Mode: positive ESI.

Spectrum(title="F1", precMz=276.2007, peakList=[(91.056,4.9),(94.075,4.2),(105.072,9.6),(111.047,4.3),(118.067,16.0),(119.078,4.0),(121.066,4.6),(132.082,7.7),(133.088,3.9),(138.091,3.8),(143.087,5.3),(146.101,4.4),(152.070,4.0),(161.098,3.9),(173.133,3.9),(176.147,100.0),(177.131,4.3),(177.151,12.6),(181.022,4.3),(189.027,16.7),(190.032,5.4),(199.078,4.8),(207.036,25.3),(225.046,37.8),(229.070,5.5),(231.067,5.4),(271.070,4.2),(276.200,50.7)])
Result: No annotation. RT 3.9 min.

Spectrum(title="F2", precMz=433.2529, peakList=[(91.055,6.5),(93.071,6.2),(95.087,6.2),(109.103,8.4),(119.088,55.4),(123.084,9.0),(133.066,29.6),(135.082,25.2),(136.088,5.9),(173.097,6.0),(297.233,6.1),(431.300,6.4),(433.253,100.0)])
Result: Small ions: 135.082 C9H11O+, 109.103 C8H13+, 93.071 C7H9+, 91.055 C7H7+. RT 5.8 min.

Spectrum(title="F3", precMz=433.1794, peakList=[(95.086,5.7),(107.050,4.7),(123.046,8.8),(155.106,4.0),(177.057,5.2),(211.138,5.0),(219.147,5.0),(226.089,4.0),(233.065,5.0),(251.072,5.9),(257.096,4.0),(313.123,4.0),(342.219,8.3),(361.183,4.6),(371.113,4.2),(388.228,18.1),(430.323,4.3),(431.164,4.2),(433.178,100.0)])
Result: Small ions: 123.046 C7H7O2+, 95.086 C7H11+. RT 3.8 min.

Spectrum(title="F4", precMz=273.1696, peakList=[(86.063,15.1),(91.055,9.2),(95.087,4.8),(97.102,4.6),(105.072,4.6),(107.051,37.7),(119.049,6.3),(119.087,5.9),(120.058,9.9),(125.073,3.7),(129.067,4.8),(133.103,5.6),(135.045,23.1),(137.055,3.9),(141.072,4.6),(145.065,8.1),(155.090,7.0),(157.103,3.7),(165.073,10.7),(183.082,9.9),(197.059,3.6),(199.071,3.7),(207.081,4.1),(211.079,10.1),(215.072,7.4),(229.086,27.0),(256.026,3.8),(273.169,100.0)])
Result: Small ions: 133.103 C10H13+, 125.073 C6H9N2O+, 119.087 C9H11+, 97.102 C7H13+, 95.087 C7H11+, 91.055 C7H7+. Often a marker: 91.055 (benzyl or tropylium); isomers are possible. RT 3.3 min.

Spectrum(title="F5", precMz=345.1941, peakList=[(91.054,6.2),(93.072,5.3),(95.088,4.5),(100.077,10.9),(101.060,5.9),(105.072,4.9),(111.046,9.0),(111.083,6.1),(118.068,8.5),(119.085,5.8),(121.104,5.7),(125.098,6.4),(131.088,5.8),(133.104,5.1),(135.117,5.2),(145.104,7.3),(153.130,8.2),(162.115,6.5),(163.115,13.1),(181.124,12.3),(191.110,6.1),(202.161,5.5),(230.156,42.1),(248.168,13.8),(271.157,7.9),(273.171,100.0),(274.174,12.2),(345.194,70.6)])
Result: Small ions: 111.046 C6H7O2+, 100.077 C5H10NO+. RT 3.8 min.

Spectrum(title="F6", precMz=148.0776, peakList=[(77.037,4.9),(91.052,4.8),(103.056,16.6),(104.051,35.0),(105.035,16.7,"C7H5O+ (C2H5N lost)"),(105.056,6.6),(106.040,5.8),(120.082,9.0,"C8H10N+ (CO lost)"),(130.065,32.1,"C9H8N+ (H2O lost)"),(131.072,5.1),(132.045,5.6,"C8H6NO+ (CH4 lost)"),(133.053,100.0),(134.058,5.9),(148.080,9.3)])
Result: Tentatively 3-methyl-2-oxindole, CC1C(O)=Nc2ccccc21 (C9H9NO, [M+H]+). Class: Indoles and derivatives. Estimated probability 0.64. RT 3.5 min.
Ranked candidates for C9H9NO [M+H]+: 3-methyl-2-oxindole, CC1C(O)=Nc2ccccc21 64%; 2-methyl-1H-indol-3-ol, Cc1[nH]c2ccccc2c1O 6%; other 30%

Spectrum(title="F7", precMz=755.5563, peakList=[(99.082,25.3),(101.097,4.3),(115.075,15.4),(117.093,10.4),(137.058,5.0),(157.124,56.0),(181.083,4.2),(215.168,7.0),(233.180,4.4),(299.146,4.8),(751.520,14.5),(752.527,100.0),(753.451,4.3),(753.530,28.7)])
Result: Small ions: 157.124 C9H17O2+, 117.093 C6H13O2+. RT 7.4 min.

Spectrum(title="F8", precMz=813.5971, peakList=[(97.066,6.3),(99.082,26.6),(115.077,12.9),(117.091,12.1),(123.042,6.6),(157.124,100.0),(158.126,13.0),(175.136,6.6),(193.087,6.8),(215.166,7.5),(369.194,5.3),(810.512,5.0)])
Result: Small ions: 157.124 C9H17O2+, 115.077 C6H11O2+, 99.082 C6H11O+. RT 7.7 min.

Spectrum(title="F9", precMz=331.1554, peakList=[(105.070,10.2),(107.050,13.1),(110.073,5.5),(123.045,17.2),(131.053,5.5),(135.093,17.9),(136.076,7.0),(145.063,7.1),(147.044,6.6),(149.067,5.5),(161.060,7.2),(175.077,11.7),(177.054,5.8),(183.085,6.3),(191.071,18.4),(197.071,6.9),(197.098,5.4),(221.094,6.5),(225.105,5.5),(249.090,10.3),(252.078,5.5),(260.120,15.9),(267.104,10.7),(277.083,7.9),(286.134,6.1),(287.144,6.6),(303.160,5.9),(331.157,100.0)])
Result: Likely formula C19H22O5 ([M+H]+, ion C19H23O5+). RT 2.8 min.

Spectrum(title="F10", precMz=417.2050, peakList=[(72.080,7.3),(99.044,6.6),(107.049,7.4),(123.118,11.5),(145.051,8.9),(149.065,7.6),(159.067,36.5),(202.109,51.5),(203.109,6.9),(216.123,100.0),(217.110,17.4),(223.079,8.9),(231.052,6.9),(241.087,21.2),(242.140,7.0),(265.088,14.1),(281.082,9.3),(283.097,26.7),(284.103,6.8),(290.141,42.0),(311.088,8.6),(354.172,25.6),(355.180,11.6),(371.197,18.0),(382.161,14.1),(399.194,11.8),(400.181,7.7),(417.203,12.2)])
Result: Losses from the precursor: H2O to 399.194. Small ions: 123.118 C9H15+, 72.080 C4H10N+. Tentative formulas, best first: C19H33N2O6S+ (84% of fragment height); C17H34N2NaO6S+ (86% of fragment height). RT 3.0 min.

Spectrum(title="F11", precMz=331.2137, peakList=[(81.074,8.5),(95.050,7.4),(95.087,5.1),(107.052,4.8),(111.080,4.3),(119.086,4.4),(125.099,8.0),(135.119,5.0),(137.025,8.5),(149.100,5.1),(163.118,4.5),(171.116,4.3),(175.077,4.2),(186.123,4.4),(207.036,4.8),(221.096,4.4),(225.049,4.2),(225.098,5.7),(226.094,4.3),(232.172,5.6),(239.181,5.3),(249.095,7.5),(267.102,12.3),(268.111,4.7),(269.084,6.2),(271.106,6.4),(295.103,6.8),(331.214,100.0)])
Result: Tentative composition C17H31O6+. This spectrum alone may not be enough to confirm it. RT 3.9 min.

Spectrum(title="F12", precMz=398.1907, peakList=[(95.062,3.6),(110.071,8.8,"C5H8N3+"),(179.075,4.0),(196.131,4.6,"C6H18N3O4+"),(249.100,4.0),(288.164,4.3),(307.171,4.8),(308.194,4.6),(316.168,15.2,"C17H22N3O3+ (CH6O4 lost)"),(317.152,9.3,"C17H21N2O4+ (CH7NO3 lost)"),(318.180,7.1),(319.168,6.7,"C17H23N2O4+ (CH5NO3 lost)"),(334.174,50.8),(335.178,11.9),(337.173,3.8),(352.190,100.0,"C17H26N3O5+ (CH2O2 lost)"),(353.193,16.6),(354.192,4.4),(398.193,54.6,"C18H28N3O7+ precursor")])
Result: Tentative composition C18H28N3O7+. Estimated probability 0.64. RT 2.7 min.

Spectrum(title="F13", precMz=341.1518, peakList=[(107.049,6.3,"C7H7O+"),(110.071,5.9),(133.066,5.3,"C9H9O+"),(145.066,18.9,"C10H9O+"),(146.064,15.7),(147.047,5.5),(154.066,6.6,"C11H8N+"),(160.076,7.1,"C10H10NO+"),(164.073,5.3),(170.059,38.2,"C11H8NO+"),(171.069,20.7),(172.072,11.1),(184.075,9.4),(187.088,16.2,"C11H11N2O+"),(220.078,5.2,"C15H10NO+"),(249.084,6.7),(250.126,7.3,"C17H16NO+ (C2H5NO3 lost)"),(253.088,5.9,"C16H13O3+ (C3H8N2O lost)"),(260.106,6.9,"C18H14NO+ (CH7NO3 lost)"),(261.092,5.7,"C18H13O2+ (CH8N2O2 lost)"),(261.113,5.2,"C15H17O4+ (C4H4N2 lost)"),(263.095,16.5),(266.117,18.6,"C17H16NO2+ (C2H5NO2 lost)"),(278.118,100.0,"C18H16NO2+ (CH5NO2 lost)"),(279.124,22.8),(281.084,5.2,"C17H13O4+ (C2H8N2 lost)"),(306.118,10.3),(339.193,6.2)])
Result: Tentative composition C19H21N2O4+. Estimated probability 0.75. RT 2.7 min.

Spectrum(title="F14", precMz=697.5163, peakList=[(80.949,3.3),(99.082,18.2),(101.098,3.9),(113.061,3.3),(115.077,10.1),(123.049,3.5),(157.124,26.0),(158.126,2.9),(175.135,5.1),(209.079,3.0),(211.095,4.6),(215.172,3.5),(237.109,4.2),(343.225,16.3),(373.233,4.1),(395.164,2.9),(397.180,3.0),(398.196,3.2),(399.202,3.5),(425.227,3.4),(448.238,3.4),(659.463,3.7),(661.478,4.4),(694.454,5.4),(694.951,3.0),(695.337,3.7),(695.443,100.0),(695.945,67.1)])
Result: Small ions: 115.077 C6H11O2+, 99.082 C6H11O+. RT 7.2 min.

Spectrum(title="F15", precMz=401.2099, peakList=[(72.082,27.2,"C4H10N+"),(107.048,6.8,"C7H7O+"),(147.051,4.9),(175.077,7.5,"C11H11O2+"),(221.096,5.7,"C16H13O+"),(222.101,7.4),(225.093,24.1,"C15H13O2+"),(226.098,4.7),(239.105,8.6,"C11H15N2O4+"),(249.091,18.9),(250.093,4.8),(253.086,5.3,"C16H13O3+"),(266.123,10.9),(267.104,100.0,"C17H15O3+"),(268.108,18.2),(269.114,6.6),(294.115,13.3),(295.101,44.4),(296.101,9.8),(338.177,70.4,"C21H24NO3+ (CH5NO2 lost)"),(339.185,7.4),(340.190,8.4,"C21H26NO3+ (CH3NO2 lost)"),(355.204,23.3,"C21H27N2O3+ (CH2O2 lost)"),(366.174,14.7,"C22H24NO4+ (H2O + NH3 lost)"),(383.200,13.8,"C22H27N2O4+ (H2O lost)"),(384.185,41.0,"C22H26NO5+ (NH3 lost)"),(385.183,7.1),(401.210,27.8,"C22H29N2O5+ precursor")])
Result: Tentative composition C22H29N2O5+. Estimated probability 0.59. RT 3.1 min.

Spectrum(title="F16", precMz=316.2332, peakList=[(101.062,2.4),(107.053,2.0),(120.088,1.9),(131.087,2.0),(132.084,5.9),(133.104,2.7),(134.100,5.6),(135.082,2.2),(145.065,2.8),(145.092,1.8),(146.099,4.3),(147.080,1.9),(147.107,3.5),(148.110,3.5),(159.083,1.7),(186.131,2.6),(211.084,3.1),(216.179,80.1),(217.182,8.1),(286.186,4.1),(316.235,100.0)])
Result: Tentative formulas, best first: C17H34NO2S+ (74% of fragment height). RT 4.1 min.

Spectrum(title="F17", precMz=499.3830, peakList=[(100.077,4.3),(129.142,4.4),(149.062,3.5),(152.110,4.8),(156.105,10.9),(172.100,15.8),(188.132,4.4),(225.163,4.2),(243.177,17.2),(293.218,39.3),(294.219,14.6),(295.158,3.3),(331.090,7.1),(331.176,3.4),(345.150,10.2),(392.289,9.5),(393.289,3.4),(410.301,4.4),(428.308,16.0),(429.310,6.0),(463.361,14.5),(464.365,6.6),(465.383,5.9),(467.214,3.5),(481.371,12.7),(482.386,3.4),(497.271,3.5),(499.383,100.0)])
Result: Losses from the precursor: H2O to 481.371, 2 H2O to 463.361. RT 4.5 min.

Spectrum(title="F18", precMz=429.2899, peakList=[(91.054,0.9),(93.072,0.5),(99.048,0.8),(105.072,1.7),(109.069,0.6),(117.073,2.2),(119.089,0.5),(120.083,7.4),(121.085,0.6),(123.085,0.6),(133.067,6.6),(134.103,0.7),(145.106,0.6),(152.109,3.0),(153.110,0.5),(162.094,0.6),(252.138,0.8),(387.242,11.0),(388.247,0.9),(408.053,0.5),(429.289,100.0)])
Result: Losses from the precursor: C3H6 to 387.242. Small ions: 152.109 C9H14NO+. RT 5.5 min.

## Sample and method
Sample origin: Ceratotherium simum simum
MS platform: maXis
Preparation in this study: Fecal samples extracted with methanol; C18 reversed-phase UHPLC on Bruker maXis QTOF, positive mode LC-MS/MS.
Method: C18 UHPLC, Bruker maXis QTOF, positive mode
Material: feces
Extract: methanol
Project: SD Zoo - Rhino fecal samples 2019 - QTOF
Keywords: rhino, transition, fecal metabolome
MassIVE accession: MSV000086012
